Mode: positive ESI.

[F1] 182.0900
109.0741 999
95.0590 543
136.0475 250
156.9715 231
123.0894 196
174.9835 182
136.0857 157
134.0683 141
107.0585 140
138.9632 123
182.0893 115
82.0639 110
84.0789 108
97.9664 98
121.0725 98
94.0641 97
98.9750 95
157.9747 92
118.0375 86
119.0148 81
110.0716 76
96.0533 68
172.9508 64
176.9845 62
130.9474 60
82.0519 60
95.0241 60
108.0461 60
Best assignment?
Losses from the precursor: C2H6O to 136.0475, C2H5NO2 to 107.0585. Small ions: 136.0857 C7H10N3+, 95.0590 C5H7N2+, 94.0641 C6H8N+, 82.0639 C5H8N+. No formula scored well. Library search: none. It comes off at 0.2 min.

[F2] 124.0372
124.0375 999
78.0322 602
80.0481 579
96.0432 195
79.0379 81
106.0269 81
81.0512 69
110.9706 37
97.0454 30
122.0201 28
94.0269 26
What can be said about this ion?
Losses from the precursor: H2O to 106.0269, CO2 to 80.0481, CH2O2 to 78.0322. Small ions: 96.0432 C5H6NO+, 80.0481 C5H6N+. No formula scored well. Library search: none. It comes off at 0.3 min.

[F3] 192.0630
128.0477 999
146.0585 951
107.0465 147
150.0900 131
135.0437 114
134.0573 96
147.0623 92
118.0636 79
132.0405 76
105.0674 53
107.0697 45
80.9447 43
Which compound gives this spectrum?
Losses from the precursor: CH2O2 + H2O to 128.0477. Small ions: 128.0477 C9H6N+, 118.0636 C8H8N+. No formula scored well. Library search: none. It comes off at 2.5 min.

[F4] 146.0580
128.0486 999 C9H6N+ (loss of H2O)
146.0575 404 precursor
124.0132 286
129.0452 194
106.0025 123
78.9959 63
99.0029 55
102.0414 53
What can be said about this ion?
Best ion formula, uncertain: C9H8NO+. Estimated probability 0.88. It comes off at 2.9 min.

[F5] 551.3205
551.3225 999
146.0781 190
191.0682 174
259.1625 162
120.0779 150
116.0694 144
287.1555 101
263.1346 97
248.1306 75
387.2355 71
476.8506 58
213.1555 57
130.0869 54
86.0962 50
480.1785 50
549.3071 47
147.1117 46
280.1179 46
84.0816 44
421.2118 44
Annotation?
Small ions: 147.1117 C6H15N2O2+, 116.0694 C5H10NO2+. No formula scored well. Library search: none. It comes off at 3.5 min.

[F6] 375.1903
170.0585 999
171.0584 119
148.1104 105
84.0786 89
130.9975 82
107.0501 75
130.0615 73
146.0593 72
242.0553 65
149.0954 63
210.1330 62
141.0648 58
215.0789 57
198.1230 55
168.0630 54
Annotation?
Small ions: 148.1104 C10H14N+, 141.0648 C6H9N2O2+. No formula scored well. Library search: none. It comes off at 3.5 min.

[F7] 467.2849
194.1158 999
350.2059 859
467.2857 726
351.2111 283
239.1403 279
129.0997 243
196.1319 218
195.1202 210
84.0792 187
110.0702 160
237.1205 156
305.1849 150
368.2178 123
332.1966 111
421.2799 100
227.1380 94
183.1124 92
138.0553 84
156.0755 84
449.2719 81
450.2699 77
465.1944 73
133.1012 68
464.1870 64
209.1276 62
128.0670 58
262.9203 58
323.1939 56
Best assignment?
Small ions: 110.0702 C5H8N3+, 84.0792 C5H10N+. No formula scored well. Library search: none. It comes off at 4.0 min.

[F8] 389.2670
355.2620 999
159.1150 599 C12H15+
337.2513 299
161.1308 267 C12H17+
133.0991 261 C10H13+
145.0987 239 C11H13+
199.1458 225 C15H19+ (loss of C9H18O4)
147.1153 199 C11H15+
373.2755 189
173.1314 176 C13H17+
121.0996 167 C9H13+
195.1362 165 C12H19O2+ (loss of C12H18O2)
107.0842 156 C8H11+
356.2654 151
119.0831 150
131.0835 134 C10H11+
185.1311 127 C14H17+
135.1151 125 C10H15+
143.0843 108 C11H11+
213.1606 107 C16H21+ (loss of C8H16O4)
160.1202 104
105.0677 103
177.1241 102
157.1000 88 C12H13+
353.2434 86 C24H33O2+ (loss of 2 H2O)
193.1202 83 C12H17O2+ (loss of C12H20O2)
81.0678 82
149.1301 81 C11H17+
Best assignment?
Ion formula C24H37O4+; adduct and structure open. Estimated probability 0.99. It comes off at 4.9 min.

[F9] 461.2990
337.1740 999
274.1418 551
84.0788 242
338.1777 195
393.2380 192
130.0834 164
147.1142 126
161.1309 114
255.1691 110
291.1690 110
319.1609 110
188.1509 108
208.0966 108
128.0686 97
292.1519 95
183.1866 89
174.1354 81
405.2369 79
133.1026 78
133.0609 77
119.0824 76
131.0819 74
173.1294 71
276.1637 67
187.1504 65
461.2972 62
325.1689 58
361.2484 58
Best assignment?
Ion formula C26H41N2O5+; adduct and structure open. A better scan would help confirm this. It comes off at 5.0 min.

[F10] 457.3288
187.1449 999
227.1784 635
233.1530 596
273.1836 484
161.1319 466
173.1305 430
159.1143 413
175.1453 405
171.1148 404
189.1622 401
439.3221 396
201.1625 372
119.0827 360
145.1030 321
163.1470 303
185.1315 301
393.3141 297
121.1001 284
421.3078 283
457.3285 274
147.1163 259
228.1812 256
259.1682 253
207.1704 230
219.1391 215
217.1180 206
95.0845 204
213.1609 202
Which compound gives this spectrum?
Ion formula C29H45O4+; adduct and structure open. Another ion of the same compound would help confirm this. It comes off at 5.6 min.

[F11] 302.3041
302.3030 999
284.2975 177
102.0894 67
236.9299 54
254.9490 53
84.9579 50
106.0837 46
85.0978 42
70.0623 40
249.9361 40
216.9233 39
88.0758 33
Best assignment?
C18H40NO2+; most likely C18H39NO2 as [M+H]+. No structure assigned. It comes off at 5.9 min.

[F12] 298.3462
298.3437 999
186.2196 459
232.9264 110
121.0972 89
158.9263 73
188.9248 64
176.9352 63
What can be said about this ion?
Formula candidates: C20H44N+ (score 0.11, explains 33%). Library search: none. It comes off at 6.5 min.

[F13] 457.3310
201.1624 999 C15H21+
177.1624 899 C13H21+
233.1521 846 C15H21O2+
187.1463 845 C14H19+
247.1676 601 C16H23O2+
189.1629 440
423.3289 420
203.1772 379 C15H23+
161.1302 369 C12H17+
173.1319 350
95.0846 342 C7H11+
175.1460 324 C13H19+
149.1299 285
147.1134 271
159.1140 268
199.1460 256 C15H19+
121.0989 244 C9H13+
145.0998 231 C11H13+
135.1134 208
107.0839 203 C8H11+
205.1578 189
119.0850 184 C9H11+
377.3175 152 C28H41+ (loss of CH4O4)
245.1511 151 C16H21O2+
441.3352 147
221.1501 144
163.1461 140 C12H19+
401.2832 136
Best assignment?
C29H45O4+; most likely C29H44O4 as [M+H]+. No structure assigned. Estimated probability 0.80. It comes off at 6.6 min.
Candidates for C29H44O4 [M+H]+, with the chance of each: 30-Norhederagenin, C=C1CCC2(C(=O)O)CCC3(C)C(=CCC4C5(C)CCC(O)C(C)(CO)C5CCC43C)C2C1, p=18%; CC1CCCC2(C(=O)O)CCC3(C)C(=CCC4C5(C)CC(O)C(=O)C(C)(C)C5CCC43C)C12, p=4%; none of these, p=78%

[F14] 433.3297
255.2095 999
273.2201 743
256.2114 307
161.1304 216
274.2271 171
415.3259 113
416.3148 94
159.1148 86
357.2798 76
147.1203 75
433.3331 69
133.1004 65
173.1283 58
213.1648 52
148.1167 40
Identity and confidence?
Small ions: 161.1304 C12H17+, 159.1148 C12H15+, 133.1004 C10H13+. No formula scored well. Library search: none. It comes off at 7.0 min.

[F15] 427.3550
201.1629 999
175.1465 835 C13H19+
409.3436 832 C29H45O+ (loss of H2O)
215.1780 681 C16H23+
189.1629 665
147.1156 626 C11H15+
163.1466 505 C12H19+
177.1625 497 C13H21+
149.1309 435 C11H17+
187.1472 403
119.0832 379
159.1141 339
161.1302 326 C12H17+
121.0986 263
203.1781 253 C15H23+
95.0851 235 C7H11+
133.1011 227
229.1939 207
145.0996 203 C11H13+
107.0841 195 C8H11+
202.1673 193
135.1159 188 C10H15+
97.0641 188 C6H9O+
427.3581 177
109.0997 172 C8H13+
131.0842 170 C10H11+
255.2092 167
105.0679 157 C8H9+
Annotation?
Ion formula C29H47O2+; adduct and structure open. Estimated probability 1.00. It comes off at 8.2 min.

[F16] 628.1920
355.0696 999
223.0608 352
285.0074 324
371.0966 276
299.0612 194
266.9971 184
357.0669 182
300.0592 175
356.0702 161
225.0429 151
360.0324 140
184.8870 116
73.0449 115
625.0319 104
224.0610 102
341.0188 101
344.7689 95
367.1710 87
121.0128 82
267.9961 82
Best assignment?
Reads as siloxane background ion. Estimated probability 0.95. It comes off at 9.0 min.

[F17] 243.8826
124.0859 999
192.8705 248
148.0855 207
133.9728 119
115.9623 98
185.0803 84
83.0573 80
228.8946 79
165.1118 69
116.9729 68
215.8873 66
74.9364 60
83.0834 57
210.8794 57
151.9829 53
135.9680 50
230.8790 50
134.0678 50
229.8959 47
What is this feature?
No formula scored well. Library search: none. It comes off at 9.9 min.

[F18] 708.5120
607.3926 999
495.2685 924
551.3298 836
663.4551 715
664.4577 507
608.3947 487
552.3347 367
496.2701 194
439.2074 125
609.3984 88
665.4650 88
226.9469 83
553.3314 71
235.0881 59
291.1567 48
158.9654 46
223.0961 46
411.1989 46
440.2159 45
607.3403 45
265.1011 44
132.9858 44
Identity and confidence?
Formula candidates: C37H75NO9P+ (score 0.32, explains 65%). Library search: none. It comes off at 11.2 min.

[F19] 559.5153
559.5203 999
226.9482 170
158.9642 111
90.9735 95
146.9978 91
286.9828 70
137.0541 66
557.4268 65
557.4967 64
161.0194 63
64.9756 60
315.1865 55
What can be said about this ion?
Reads as inorganic or metal-containing ion. A better scan would help confirm this. Estimated probability 0.77. It comes off at 11.7 min.

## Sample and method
Organism or sample type: Mus musculus
Instrument: maXis
Study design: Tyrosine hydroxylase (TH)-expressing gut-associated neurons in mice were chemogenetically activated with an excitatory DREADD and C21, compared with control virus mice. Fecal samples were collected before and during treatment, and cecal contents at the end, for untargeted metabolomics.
Time: day 9 of C21
Genotype: TH-Cre
Treatment: activating DREADD virus with C21
Material: feces
Repository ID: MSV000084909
